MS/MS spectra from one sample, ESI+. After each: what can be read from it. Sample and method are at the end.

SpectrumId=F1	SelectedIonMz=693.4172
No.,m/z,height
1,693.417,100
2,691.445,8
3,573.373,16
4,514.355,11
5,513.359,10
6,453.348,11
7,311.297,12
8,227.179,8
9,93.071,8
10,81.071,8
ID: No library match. Formula: undetermined. Retention time: 5.3 min.

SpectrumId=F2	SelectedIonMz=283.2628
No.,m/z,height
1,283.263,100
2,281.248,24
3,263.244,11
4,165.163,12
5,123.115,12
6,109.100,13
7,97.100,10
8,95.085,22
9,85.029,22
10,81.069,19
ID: Best ion formula, uncertain: C18H35O2+. Retention time: 5.4 min.

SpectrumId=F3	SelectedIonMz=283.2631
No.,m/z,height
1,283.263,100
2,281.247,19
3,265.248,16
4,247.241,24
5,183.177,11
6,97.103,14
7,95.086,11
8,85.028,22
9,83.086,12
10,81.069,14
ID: The ion is C18H35O2+. Retention time: 5.4 min.

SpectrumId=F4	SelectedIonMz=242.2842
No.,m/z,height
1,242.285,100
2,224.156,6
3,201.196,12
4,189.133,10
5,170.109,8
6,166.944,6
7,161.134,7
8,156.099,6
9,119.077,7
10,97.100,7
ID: Best ion formula, uncertain: C16H36N+. Retention time: 5.4 min.

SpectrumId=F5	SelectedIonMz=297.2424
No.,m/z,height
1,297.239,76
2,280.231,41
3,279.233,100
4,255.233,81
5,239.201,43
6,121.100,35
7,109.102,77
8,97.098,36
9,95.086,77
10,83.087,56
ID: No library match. Formula: undetermined. Losses from the precursor: H2O to 279.233. Low-mass fragments fit 109.102 C8H13+, 95.086 C7H11+. Retention time: 5.4 min.

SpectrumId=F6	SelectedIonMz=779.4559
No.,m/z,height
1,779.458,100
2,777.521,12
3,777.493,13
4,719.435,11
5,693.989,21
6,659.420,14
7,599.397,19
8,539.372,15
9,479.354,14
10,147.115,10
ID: Best ion formula, uncertain: C42H67O13+. Retention time: 5.4 min.

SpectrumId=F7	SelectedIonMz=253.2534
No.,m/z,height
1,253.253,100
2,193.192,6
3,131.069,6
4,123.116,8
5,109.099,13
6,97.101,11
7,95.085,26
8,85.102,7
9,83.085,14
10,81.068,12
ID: The ion is C17H33O+. Retention time: 5.4 min.

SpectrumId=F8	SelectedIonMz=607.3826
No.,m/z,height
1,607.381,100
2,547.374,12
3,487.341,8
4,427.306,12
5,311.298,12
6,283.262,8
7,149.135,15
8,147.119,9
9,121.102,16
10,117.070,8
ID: Best ion formula, uncertain: C34H55O9+. Retention time: 5.4 min.

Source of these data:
Mass spectrometer: maXis
Study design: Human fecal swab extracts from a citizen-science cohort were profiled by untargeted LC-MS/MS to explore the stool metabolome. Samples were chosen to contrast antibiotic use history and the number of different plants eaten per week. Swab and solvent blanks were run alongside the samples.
Run type: blank
Title: AMG 500 09202016
